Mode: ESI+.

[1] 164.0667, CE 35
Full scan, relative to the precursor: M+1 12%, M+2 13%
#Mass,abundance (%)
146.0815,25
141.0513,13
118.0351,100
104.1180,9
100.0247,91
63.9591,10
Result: Reads as magnesium adduct ion (MgC6H10N3O+). (p = 0.65). It comes off at 1156 s.

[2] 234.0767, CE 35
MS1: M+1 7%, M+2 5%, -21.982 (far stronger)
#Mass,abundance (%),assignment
234.0754,31,C7H17NNaO4S+ precursor
217.1070,8,
173.0813,11,
163.0043,5,C3H8NaO4S+ loss of C4H9N
155.0701,9,
144.9931,100,C3H6NaO3S+ loss of C4H11NO
123.8882,4,
112.0734,18,C4H11NNaO+
77.9658,3,
Result: [M+Na]+ of C7H17NO4S; best candidate, uncertain: C[N+](C)(CCO)CCCS(=O)(=O)[O-]. Likely class: Organic sulfonic acids and derivatives. (p = 0.59). It comes off at 1145 s.
Ranked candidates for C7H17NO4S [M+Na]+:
  59% C[N+](C)(CCO)CCCS(=O)(=O)[O-]
  41% none of these

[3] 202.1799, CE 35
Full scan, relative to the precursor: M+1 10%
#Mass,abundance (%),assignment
202.1801,100,C11H24NO2+ precursor
199.9864,5,
184.0972,4,
149.8995,4,
122.9250,3,
102.0918,41,C5H12NO+
90.0117,3,
68.9646,3,
66.9775,3,
62.0610,11,C2H8NO+
Result: [M+H]+ of C11H23NO2, probably 4-Hydroxy-1-(2-hydroxyethyl)-2,2,6,6-tetramethylpiperidine, CC1(C)CC(O)CC(C)(C)N1CCO. (p = 0.75). It comes off at 1160 s.
Ranked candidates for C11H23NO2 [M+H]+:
  75% 4-Hydroxy-1-(2-hydroxyethyl)-2,2,6,6-tetramethylpiperidine, CC1(C)CC(O)CC(C)(C)N1CCO
  25% none of these

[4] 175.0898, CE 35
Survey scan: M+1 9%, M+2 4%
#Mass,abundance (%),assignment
175.0894,11,C7H15N2OS+ precursor
130.0322,100,C5H8NOS+ loss of C2H7N
88.0221,95,C3H6NS+ loss of C4H9NO
86.0065,6,C3H4NS+ loss of C4H11NO
81.9521,5,
Result: [M+H]+ of C7H14N2OS; best candidate, uncertain: N,N-dimethylmorpholine-4-carbothioamide, CN(C)C(=S)N1CCOCC1. (p = 0.59). It comes off at 1159 s.
Ranked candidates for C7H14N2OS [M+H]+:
  59% N,N-dimethylmorpholine-4-carbothioamide, CN(C)C(=S)N1CCOCC1
  41% none of these

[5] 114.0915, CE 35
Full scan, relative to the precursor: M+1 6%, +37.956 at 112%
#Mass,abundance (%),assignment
91.0135,19,
88.0764,77,C4H10NO+ loss of C2H2
70.0659,100,C4H8N+ loss of C2H4O
56.9656,23,
Result: Composition C6H12NO+; not identified further. (p = 0.98). It comes off at 1156 s.
Ranked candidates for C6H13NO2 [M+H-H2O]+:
  30% 4-(2-Hydroxyethyl)morpholine, OCCN1CCOCC1
  70% none of these

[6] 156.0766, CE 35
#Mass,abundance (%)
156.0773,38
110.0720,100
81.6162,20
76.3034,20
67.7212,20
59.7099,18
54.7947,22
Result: Composition C6H10N3O2+; not identified further. A better scan would help confirm this. The spectrum may be mixed. It comes off at 1142 s.

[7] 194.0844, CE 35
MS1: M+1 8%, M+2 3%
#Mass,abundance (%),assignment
194.0846,100,C7H16NO3S+ precursor
176.9615,2,
165.0598,2,
148.1131,2,
147.0806,13,
141.0216,4,
135.0440,5,
128.8284,2,
123.0111,26,C3H7O3S+ loss of C4H9N
87.0446,11,C4H7O2+
81.9388,2,
72.0815,48,C4H10N+
71.0735,4,
Result: Tentative composition C7H16NO3S+. (p = 0.77). It comes off at 1141 s.

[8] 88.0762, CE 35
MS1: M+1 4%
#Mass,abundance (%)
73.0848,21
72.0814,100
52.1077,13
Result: Composition C4H10NO+; not identified further. It comes off at 1138 s.

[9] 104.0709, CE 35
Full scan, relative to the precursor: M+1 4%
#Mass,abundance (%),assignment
104.0708,71,C4H10NO2+ precursor
87.0452,6,C4H7O2+ loss of NH3
86.0606,100,C4H8NO+ loss of H2O
58.0660,22,C3H8N+ loss of CH2O2
57.0343,19,C3H5O+ loss of CH5NO
Result: [M+H]+ of C4H9NO2; best candidate, uncertain: 3-aminoisobutanoic acid, CC(CN)C(=O)O. (p = 0.62). It comes off at 1134 s.
Ranked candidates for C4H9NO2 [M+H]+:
  62% 3-aminoisobutanoic acid, CC(CN)C(=O)O
  38% none of these

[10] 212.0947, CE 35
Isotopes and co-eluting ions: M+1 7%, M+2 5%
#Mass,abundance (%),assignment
212.0950,100,C7H18NO4S+ precursor
168.0686,3,C5H14NO3S+ loss of C2H4O
123.0112,5,C3H7O3S+ loss of C4H11NO
90.0919,7,C4H12NO+
72.0814,2,C4H10N+
58.0665,1,
Result: Composition C7H18NO4S+; not identified further. Likely class: Organic sulfonic acids and derivatives. (p = 1.00). It comes off at 1138 s.
Ranked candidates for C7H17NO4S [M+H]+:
  30% C[N+](C)(CCO)CCCS(=O)(=O)[O-]
  70% none of these

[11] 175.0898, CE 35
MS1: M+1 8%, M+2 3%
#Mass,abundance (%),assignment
175.0905,7,C7H15N2OS+ precursor
130.0323,100,C5H8NOS+ loss of C2H7N
121.9843,5,
88.0220,74,C3H6NS+ loss of C4H9NO
Result: Likely formula C7H14N2OS ([M+H]+, ion C7H15N2OS+). (p = 0.72). It comes off at 1131 s.
Ranked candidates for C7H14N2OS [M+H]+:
  33% N,N-dimethylmorpholine-4-carbothioamide, CN(C)C(=S)N1CCOCC1
  67% none of these

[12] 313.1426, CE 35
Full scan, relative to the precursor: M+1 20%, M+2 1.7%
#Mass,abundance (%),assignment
193.1344,4,
176.0256,3,
149.0234,38,C8H5O3+
144.9279,2,
91.0547,100,C7H7+
Result: Likely Benzyl butyl phthalate, CCCCOC(=O)c1ccccc1C(=O)OCc1ccccc1 or a close isomer (C19H20O4, [M+H]+). (p = 0.86). It comes off at 1145 s.
Ranked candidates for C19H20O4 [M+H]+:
  86% Benzyl butyl phthalate, CCCCOC(=O)c1ccccc1C(=O)OCc1ccccc1
  14% none of these

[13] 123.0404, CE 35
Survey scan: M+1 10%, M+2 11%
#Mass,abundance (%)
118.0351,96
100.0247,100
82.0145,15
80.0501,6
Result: Reads as magnesium adduct ion (MgC4H7N2O+). (p = 0.90). It comes off at 1135 s.

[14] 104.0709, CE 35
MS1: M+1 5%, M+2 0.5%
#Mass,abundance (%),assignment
104.0709,87,C4H10NO2+ precursor
86.0606,100,C4H8NO+ loss of H2O
85.0767,7,
76.0765,7,C3H10NO+ loss of CO
71.1013,7,
58.0662,21,C3H8N+ loss of CH2O2
57.0344,14,C3H5O+ loss of CH5NO
Result: [M+H]+ of C4H9NO2; best candidate, uncertain: 3-aminoisobutanoic acid, CC(CN)C(=O)O. (p = 0.62). It comes off at 1156 s.
Ranked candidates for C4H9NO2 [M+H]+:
  62% 3-aminoisobutanoic acid, CC(CN)C(=O)O
  38% none of these

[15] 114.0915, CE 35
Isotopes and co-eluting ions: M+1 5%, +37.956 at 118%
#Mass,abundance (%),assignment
88.0763,51,C4H10NO+ loss of C2H2
72.0459,20,
70.0660,100,C4H8N+ loss of C2H4O
60.9550,23,
51.0120,20,
Result: Composition C6H12NO+; not identified further. (p = 1.00). It comes off at 1134 s.
Ranked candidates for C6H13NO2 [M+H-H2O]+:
  30% 4-(2-Hydroxyethyl)morpholine, OCCN1CCOCC1
  70% none of these

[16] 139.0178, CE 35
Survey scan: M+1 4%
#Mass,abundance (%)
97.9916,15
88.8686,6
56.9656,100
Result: Reads as calcium adduct ion (CaC4H7N2O+). A better scan would help confirm this. (p = 0.90). It comes off at 1152 s.

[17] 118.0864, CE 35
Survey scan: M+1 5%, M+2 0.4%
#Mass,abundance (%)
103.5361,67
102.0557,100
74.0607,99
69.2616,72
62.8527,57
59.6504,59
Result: Tentative composition C5H12NO2+. Some main peaks are unassigned, so the spectrum may be mixed. It comes off at 1149 s.

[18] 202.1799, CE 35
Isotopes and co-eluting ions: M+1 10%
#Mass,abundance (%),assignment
202.1801,100,C11H24NO2+ precursor
186.8353,3,
146.1173,4,C7H16NO2+ loss of C4H8
102.0916,33,C5H12NO+
69.8962,3,
62.0610,9,C2H8NO+
Result: [M+H]+ of C11H23NO2, probably 4-Hydroxy-1-(2-hydroxyethyl)-2,2,6,6-tetramethylpiperidine, CC1(C)CC(O)CC(C)(C)N1CCO. (p = 0.77). It comes off at 1131 s.
Ranked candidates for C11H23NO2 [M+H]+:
  77% 4-Hydroxy-1-(2-hydroxyethyl)-2,2,6,6-tetramethylpiperidine, CC1(C)CC(O)CC(C)(C)N1CCO
  23% none of these

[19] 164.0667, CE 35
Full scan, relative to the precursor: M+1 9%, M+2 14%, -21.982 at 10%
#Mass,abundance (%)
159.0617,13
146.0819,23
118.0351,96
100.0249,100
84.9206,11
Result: Reads as magnesium adduct ion (MgC6H10N3O+). (p = 0.65). It comes off at 1127 s.

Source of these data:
Organism or sample type: Mus musculus
Mass spectrometer: Thermo Q Exactive Orbitrap
Study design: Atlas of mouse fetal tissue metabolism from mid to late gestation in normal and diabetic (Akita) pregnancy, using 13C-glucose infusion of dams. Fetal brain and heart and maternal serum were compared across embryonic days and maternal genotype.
Treatment: 13C-glucose infusion of dam for 3 hours
Time: embryonic day 10
Genotype: wild type dam
Material: fetal brain
Health: normal pregnancy (euglycemic)
Data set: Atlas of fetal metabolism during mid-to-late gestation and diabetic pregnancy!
